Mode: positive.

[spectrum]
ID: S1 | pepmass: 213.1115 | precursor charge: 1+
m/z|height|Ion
57.0700|0.235|C4H9+
67.0542|0.127|C5H7+
71.0126|0.266|C3H3O2+
71.0490|0.143|C4H7O+
81.0697|0.255|C6H9+
85.0282|0.417|C4H5O2+
93.0696|0.188|C7H9+
109.0645|0.338|C7H9O+
135.0802|0.160|C9H11O+
137.0594|1.000|C8H9O2+
149.1322|0.147|
163.0748|0.206|C10H11O2+
172.0964|0.651|
181.0854|0.245|C10H13O3+
Annotation: Ion C11H17O4+, likely [M+H]+ of C11H16O4; structure open. RT 5.8 min.
Ranked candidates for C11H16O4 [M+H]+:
- 7-deoxyloganetin, COC(=O)C1=COC(O)C2C(C)CCC12: 16%
- COC(=O)C1=COCC2C1CC(O)C2C: 3%
- not listed: 81%

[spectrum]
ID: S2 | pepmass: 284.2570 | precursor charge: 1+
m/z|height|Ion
67.0542|0.068|C5H7+
69.0698|0.154|C5H9+
81.0697|0.213|C6H9+
83.0853|0.103|C6H11+
95.0853|0.224|C7H11+
97.1010|0.078|C7H13+
107.0852|0.061|C8H11+
109.1009|0.134|C8H13+
123.1165|0.064|C9H15+
135.1166|0.061|C10H15+
224.2367|0.338|C15H30N+
238.2523|0.075|C16H32N+
251.1998|0.073|
284.2577|1.000|C17H34NO2+ (precursor)
Annotation: Ion C17H34NO2+, likely [M+H]+ of C17H33NO2; structure open. RT 5.8 min.

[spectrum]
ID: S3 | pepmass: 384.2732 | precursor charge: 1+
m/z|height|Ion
71.0854|0.122|C5H11+
99.0802|0.223|C6H11O+
144.0440|0.134|C9H6NO+
175.0747|0.103|C11H11O2+
177.0517|1.000|
188.0553|0.083|C7H10NO5+
191.1060|0.206|C12H15O2+
207.1011|0.105|C12H15O3+
229.1563|0.098|
231.1715|0.243|
289.1791|0.473|C18H25O3+
307.1891|0.104|C18H27O4+
321.2047|0.173|C19H29O4+
339.2160|0.138|C19H31O5+
Annotation: Best ion formula, uncertain: C21H38NO5+. RT 5.9 min.

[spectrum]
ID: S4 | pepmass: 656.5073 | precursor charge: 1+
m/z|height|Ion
60.0445|0.539|
81.0697|0.020|
95.0853|0.024|
109.1009|0.018|
252.2676|0.019|
270.2788|0.026|
282.2784|0.170|C18H36NO+
300.2888|0.194|C18H38NO2+
301.2927|0.019|
318.2992|1.000|C18H40NO3+
319.3027|0.104|
335.2183|0.022|
336.2211|0.022|
353.2288|0.020|
Annotation: Best ion formula, uncertain: C37H70NO8+. RT 5.9 min.

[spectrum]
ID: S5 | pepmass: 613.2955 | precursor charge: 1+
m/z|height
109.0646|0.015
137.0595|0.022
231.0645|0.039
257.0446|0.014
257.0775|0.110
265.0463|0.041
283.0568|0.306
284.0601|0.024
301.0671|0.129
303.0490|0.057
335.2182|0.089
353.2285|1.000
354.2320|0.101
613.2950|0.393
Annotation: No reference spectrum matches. Ranked ion formulas (unconfirmed): C32H46NaO10+ (score 0.43, explains 96%). RT 6.0 min.

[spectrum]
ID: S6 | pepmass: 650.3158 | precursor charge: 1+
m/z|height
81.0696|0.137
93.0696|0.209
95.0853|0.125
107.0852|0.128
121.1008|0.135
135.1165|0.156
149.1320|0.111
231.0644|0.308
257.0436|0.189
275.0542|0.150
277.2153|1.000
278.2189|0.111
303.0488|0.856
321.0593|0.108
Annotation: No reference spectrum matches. Ranked ion formulas (unconfirmed): C33H48NO12+ (score 0.64, explains 92%). If right, neutral C33H44O12, [M+NH4]+. If C33H48NO12+: fragments: 321.0593 C15H13O8+, 303.0488 C15H11O7+, 277.2153 C18H29O2+, 275.0542 C14H11O6+, 257.0436 C14H9O5+, 231.0644 C13H11O4+, 149.1320 C11H17+, 135.1165 C10H15+, 107.0852 C8H11+, 95.0853 C7H11+, 93.0696 C7H9+, 81.0696 C6H9+. RT 6.0 min.

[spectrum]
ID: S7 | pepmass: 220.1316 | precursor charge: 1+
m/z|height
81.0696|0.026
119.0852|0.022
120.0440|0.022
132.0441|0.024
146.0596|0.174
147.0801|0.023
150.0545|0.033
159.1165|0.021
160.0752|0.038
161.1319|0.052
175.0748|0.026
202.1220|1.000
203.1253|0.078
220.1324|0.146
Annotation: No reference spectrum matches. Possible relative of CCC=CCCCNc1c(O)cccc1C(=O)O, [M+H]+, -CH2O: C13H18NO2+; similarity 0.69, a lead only. No formula scored well. Mass differences fit H2O to 202.1220. Low-mass fragments fit 161.1319 C12H17+. RT 6.0 min.

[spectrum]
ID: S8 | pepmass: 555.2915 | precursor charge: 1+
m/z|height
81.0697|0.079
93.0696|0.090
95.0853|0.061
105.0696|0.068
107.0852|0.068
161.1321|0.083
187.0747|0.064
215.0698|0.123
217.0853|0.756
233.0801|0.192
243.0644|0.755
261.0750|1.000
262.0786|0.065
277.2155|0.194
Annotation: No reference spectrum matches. Ranked ion formulas (unconfirmed): C27H43N2O10+ (score 0.12, explains 97%). Low-mass fragments fit 161.1321 C12H17+, 107.0852 C8H11+, 105.0696 C8H9+, 95.0853 C7H11+, 93.0696 C7H9+, 81.0697 C6H9+. RT 6.0 min.

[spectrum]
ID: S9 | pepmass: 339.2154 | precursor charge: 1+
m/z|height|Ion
62.0601|0.350|
71.0854|0.850|C5H11+
81.0696|0.188|C6H9+
99.0802|1.000|C6H11O+
109.0645|0.167|C7H9O+
137.0594|0.352|C8H9O2+
147.0800|0.388|C10H11O+
165.0905|0.375|C10H13O2+
173.0955|0.187|C12H13O+
175.0748|0.312|C11H11O2+
191.1061|0.712|C12H15O2+
223.1321|0.173|C13H19O3+
289.1788|0.734|C18H25O3+
322.2726|0.223|
Annotation: Ion C19H31O5+, likely [M+H]+ of C19H30O5; structure open. RT 6.1 min.
Ranked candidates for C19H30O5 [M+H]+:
- CCCCCC(=O)C=CC1C(O)CC(=O)C1CCCCC(=O)OC: 10%
- not listed: 90%

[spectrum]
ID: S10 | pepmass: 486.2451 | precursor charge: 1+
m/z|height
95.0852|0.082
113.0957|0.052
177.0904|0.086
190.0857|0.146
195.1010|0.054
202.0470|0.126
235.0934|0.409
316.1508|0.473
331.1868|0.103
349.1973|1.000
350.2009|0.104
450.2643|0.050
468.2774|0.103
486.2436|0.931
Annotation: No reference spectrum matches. Ranked ion formulas (unconfirmed): C25H37NNaO7+ (score 0.12, explains 81%). Low-mass fragments fit 113.0957 C7H13O+, 95.0852 C7H11+. RT 6.1 min.

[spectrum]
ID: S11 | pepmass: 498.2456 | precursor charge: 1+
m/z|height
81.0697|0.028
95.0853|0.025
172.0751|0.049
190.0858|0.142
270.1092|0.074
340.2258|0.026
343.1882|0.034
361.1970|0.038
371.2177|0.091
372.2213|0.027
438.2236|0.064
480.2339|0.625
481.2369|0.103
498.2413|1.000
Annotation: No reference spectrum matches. Ranked ion formulas (unconfirmed): C21H41NO10P+ (score 0.65, explains 86%); C26H37NNaO7+ (score 0.31, explains 83%). If right, neutral C21H40NO10P, [M+H]+. If C21H41NO10P+: assigned ions: 480.2339 C21H39NO9P+, 438.2236 C19H37NO8P+, 371.2177 C16H36O7P+, 361.1970 C14H34O8P+, 343.1882 C14H32O7P+, 270.1092 C9H21NO6P+, 190.0858 C11H12NO2+, 172.0751 C11H10NO+, 81.0697 C6H9+. Mass differences fit C2H4O2 to 438.2236. RT 6.1 min.

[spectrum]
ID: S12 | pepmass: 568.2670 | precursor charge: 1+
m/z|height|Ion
107.0488|0.131|C7H7O+
107.0852|1.000|C8H11+
120.0441|0.102|C7H6NO+
121.1008|0.099|
185.0956|0.124|C13H13O+
211.1111|0.098|C15H15O+
249.1266|0.121|C18H17O+
289.1576|0.134|C21H21O+
291.1729|0.101|C21H23O+
302.1166|0.229|C20H16NO2+
320.1271|0.218|C20H18NO3+
428.2203|0.134|C28H30NO3+
431.2203|0.112|C28H31O4+
568.2671|0.881|C35H38NO6+ (precursor)
Annotation: Best ion formula, uncertain: C35H38NO6+. RT 6.2 min.

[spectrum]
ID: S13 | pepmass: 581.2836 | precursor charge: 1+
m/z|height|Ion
174.0544|0.154|C10H8NO2+
256.1324|0.121|C16H18NO2+
258.1480|0.097|C16H20NO2+
266.1167|0.137|C17H16NO2+
274.1429|0.104|C16H20NO3+
282.1114|0.156|C17H16NO3+
284.1271|0.249|C17H18NO3+
300.1219|1.000|C17H18NO4+
301.1253|0.091|
302.1375|0.579|C17H20NO4+
318.1323|0.774|C17H20NO5+
320.1479|0.446|C17H22NO5+
537.2944|0.094|C31H41N2O6+
581.2821|0.226|C32H41N2O8+ (precursor)
Annotation: Best ion formula, uncertain: C32H41N2O8+. RT 6.3 min.

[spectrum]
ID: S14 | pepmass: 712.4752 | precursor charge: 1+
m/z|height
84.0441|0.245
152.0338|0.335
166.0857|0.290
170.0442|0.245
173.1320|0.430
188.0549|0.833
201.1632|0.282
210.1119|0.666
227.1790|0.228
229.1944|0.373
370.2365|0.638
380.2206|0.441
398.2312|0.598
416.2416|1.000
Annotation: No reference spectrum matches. Ranked ion formulas (unconfirmed): C42H66NO8+ (score 0.48, explains 100%). Low-mass fragments fit 173.1320 C13H17+, 170.0442 C7H8NO4+, 84.0441 C4H6NO+. RT 6.3 min.

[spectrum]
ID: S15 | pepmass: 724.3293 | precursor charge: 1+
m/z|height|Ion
162.0543|0.060|C9H8NO2+
180.0649|0.213|C9H10NO3+
217.0852|0.319|C13H13O3+
218.0884|0.023|
233.0801|0.039|
243.0644|0.145|C14H11O4+
258.1479|0.034|
261.0750|1.000|C14H13O5+
262.0782|0.079|
276.1585|0.144|C16H22NO3+
335.1880|0.044|
422.1225|0.020|
440.1324|0.187|C23H22NO8+
441.1360|0.023|
Annotation: Ion C39H50NO12+, likely [M+H]+ of C39H49NO12; structure open. RT 6.3 min.

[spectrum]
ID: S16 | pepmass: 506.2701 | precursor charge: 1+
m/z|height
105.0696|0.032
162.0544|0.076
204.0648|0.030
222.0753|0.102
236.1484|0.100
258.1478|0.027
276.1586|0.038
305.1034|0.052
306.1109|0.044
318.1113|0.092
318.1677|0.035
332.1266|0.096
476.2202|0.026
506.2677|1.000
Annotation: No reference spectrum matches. No formula scored well. Low-mass fragments fit 105.0696 C8H9+. RT 6.3 min.

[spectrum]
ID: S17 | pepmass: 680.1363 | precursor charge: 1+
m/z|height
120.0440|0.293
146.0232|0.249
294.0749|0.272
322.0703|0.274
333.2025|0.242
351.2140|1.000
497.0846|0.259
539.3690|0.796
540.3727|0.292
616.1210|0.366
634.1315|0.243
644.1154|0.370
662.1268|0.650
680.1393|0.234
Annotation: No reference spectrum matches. No formula scored well. Mass differences fit H2O to 662.1268, 2 H2O to 644.1154, CH2O2 to 634.1315, CH2O2 + H2O to 616.1210. RT 6.5 min.

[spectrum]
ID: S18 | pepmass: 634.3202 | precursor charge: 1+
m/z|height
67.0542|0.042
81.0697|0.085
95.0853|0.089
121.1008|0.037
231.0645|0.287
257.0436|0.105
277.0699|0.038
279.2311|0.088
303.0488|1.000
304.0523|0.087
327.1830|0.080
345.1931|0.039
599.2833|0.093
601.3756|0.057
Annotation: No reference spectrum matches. Ranked ion formulas (unconfirmed): C33H48NO11+ (score 0.61, explains 91%). If C33H48NO11+: peaks explained: 599.2833 C33H43O10+, 303.0488 C15H11O7+, 279.2311 C18H31O2+, 257.0436 C14H9O5+, 231.0645 C13H11O4+, 95.0853 C7H11+, 81.0697 C6H9+, 67.0542 C5H7+. RT 6.6 min.

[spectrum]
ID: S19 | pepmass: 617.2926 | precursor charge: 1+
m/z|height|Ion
67.0542|0.104|C5H7+
81.0697|0.164|C6H9+
95.0853|0.157|C7H11+
99.0802|0.054|C6H11O+
109.1009|0.068|C8H13+
231.0645|0.514|C13H11O4+
257.0438|0.146|C14H9O5+
259.0594|0.051|C14H11O5+
275.0545|0.062|C14H11O6+
277.0698|0.128|C14H13O6+
279.2310|0.182|C18H31O2+
303.0489|1.000|C15H11O7+
304.0524|0.090|
321.0594|0.211|C15H13O8+
Annotation: Best ion formula, uncertain: C33H45O11+. RT 6.6 min.

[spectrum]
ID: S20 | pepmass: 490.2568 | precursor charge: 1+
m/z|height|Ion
107.0852|0.380|C8H11+
171.1162|0.119|C13H15+
204.1013|0.169|C12H14NO2+
211.1474|0.093|C16H19+
213.1630|0.113|C16H21+
224.1062|0.061|C15H14NO+
242.1167|0.531|C15H16NO2+
243.1206|0.058|
299.2000|0.098|C20H27O2+
335.1991|0.060|C23H27O2+
350.2099|0.211|C23H28NO2+
353.2097|0.088|C23H29O3+
472.2467|0.087|C30H34NO4+
490.2571|1.000|C30H36NO5+ (precursor)
Annotation: Best ion formula, uncertain: C30H36NO5+. RT 6.7 min.

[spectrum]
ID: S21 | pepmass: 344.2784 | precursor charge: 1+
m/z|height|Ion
67.0542|0.437|C5H7+
69.0697|0.505|C5H9+
81.0696|0.717|C6H9+
95.0852|0.444|C7H11+
105.0332|0.574|C7H5O+
107.0852|0.352|C8H11+
109.1008|1.000|C8H13+
145.1007|0.404|C11H13+
147.1163|0.403|C11H15+
163.0748|0.525|C10H11O2+
164.0783|0.529|
182.0595|0.659|
277.2153|0.401|C18H29O2+
294.1478|0.817|
Annotation: Best ion formula, uncertain: C19H38NO4+. RT 6.8 min.

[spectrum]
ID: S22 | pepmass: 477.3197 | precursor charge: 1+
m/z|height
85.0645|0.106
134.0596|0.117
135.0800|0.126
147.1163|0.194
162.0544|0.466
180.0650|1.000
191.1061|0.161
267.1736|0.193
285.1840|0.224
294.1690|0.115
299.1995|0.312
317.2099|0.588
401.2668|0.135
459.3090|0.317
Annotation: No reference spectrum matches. No formula scored well. Mass differences fit H2O to 459.3090. Low-mass fragments fit 147.1163 C11H15+, 135.0800 C9H11O+, 85.0645 C5H9O+. RT 6.8 min.

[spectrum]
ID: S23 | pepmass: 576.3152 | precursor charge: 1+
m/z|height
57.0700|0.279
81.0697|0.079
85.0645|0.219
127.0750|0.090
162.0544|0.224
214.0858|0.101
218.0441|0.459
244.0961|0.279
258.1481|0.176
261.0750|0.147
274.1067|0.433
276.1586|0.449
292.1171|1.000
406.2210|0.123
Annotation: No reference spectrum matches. Ranked ion formulas (unconfirmed): C31H46NO9+ (score 0.84, explains 100%). If right, neutral C31H42O9, [M+NH4]+. If C31H46NO9+: main product ions: 406.2210 C22H32NO6+, 292.1171 C15H18NO5+, 276.1586 C16H22NO3+, 274.1067 C15H16NO4+, 261.0750 C14H13O5+, 258.1481 C16H20NO2+, 244.0961 C14H14NO3+, 218.0441 C11H8NO4+, 214.0858 C13H12NO2+, 162.0544 C9H8NO2+, 127.0750 C7H11O2+, 85.0645 C5H9O+, 81.0697 C6H9+, 57.0700 C4H9+. RT 7.0 min.

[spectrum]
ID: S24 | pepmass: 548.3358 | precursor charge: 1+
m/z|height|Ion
89.0594|0.044|
109.0645|0.030|C7H9O+
121.0644|0.134|C8H9O+
161.0955|0.034|C11H13O+
161.1320|0.031|C12H17+
163.1112|0.032|C11H15O+
179.1061|0.084|C11H15O2+
213.1631|0.041|C16H21+
298.1426|0.036|C18H20NO3+
316.1531|0.074|C18H22NO4+
393.2774|0.096|C27H37O2+
411.2880|0.198|C27H39O3+
530.3230|0.060|C34H44NO4+
548.3358|1.000|C34H46NO5+ (precursor)
Annotation: Best ion formula, uncertain: C34H46NO5+. Another ion of the same compound would help confirm this. RT 7.2 min.

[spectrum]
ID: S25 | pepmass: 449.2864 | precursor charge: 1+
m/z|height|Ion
146.0596|0.123|
153.0517|0.036|
164.0700|0.144|
232.1690|0.026|
242.1530|0.030|
260.1638|0.181|
261.1669|0.041|
278.1742|0.161|
279.1773|0.039|
301.2128|0.028|
319.2232|1.000|C18H32NaO3+
320.2264|0.105|
432.0851|0.090|
449.2859|0.527|C24H42NaO6+ (precursor)
Annotation: Ion C24H42NaO6+, likely [M+Na]+ of C24H42O6; structure open. A better scan would help confirm this. RT 7.2 min.

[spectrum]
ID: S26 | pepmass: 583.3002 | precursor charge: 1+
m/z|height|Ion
69.0698|0.106|C5H9+
81.0696|0.051|C6H9+
83.0853|0.047|C6H11+
107.0852|0.046|C8H11+
120.0441|1.000|C7H6NO+
137.0595|0.046|C8H9O2+
138.0546|0.067|C7H8NO2+
162.0545|0.152|C9H8NO2+
240.1375|0.080|C16H18NO+
258.1482|0.390|C16H20NO2+
276.1587|0.271|C16H22NO3+
299.1019|0.099|C16H15N2O4+
395.1953|0.554|C23H27N2O4+
396.1985|0.069|
Annotation: Best ion formula, uncertain: C32H43N2O8+. Class: Prenol lipids. RT 7.2 min.

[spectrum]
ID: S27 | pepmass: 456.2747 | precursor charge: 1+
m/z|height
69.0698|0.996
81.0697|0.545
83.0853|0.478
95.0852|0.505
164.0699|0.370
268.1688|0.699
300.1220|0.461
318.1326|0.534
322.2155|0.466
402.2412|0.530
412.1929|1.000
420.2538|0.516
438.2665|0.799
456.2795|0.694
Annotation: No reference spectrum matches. No formula scored well. Mass differences fit 2 H2O to 420.2538. Low-mass fragments fit 95.0852 C7H11+, 83.0853 C6H11+, 81.0697 C6H9+, 69.0698 C5H9+. RT 7.2 min.

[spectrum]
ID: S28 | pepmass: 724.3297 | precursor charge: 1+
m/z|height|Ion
102.0911|0.159|C5H12NO+
162.0544|0.067|C9H8NO2+
180.0650|0.235|C9H10NO3+
217.0853|0.309|C13H13O3+
233.0802|0.044|C13H13O4+
243.0644|0.136|C14H11O4+
258.1482|0.051|C16H20NO2+
261.0750|1.000|C14H13O5+
262.0782|0.081|
276.1585|0.181|C16H22NO3+
283.2622|0.037|
340.3198|0.090|
440.1326|0.216|C23H22NO8+
441.1356|0.029|
Annotation: Ion C39H50NO12+, likely [M+H]+ of C39H49NO12; structure open. RT 7.2 min.

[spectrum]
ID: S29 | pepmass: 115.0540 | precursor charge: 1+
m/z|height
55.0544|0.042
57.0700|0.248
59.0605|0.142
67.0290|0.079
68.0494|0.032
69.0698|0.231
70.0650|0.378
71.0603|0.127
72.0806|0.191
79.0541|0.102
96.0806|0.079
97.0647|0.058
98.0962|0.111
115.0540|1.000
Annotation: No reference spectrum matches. No formula scored well. RT 7.3 min.

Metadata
Organism or sample type: Alternaria
Mass spectrometer: Q Exactive
Study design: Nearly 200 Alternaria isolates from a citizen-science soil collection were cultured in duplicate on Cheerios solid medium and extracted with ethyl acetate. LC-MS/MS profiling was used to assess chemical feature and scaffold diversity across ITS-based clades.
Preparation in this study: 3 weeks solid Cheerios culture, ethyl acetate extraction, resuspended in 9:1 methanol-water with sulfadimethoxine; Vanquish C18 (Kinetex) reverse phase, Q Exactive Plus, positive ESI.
Time: 3 weeks
Extract: ethyl acetate
Method: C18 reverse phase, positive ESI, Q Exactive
Material: fungal culture extract
Title: Chemical and Genetic Fungal Diversity
Accession: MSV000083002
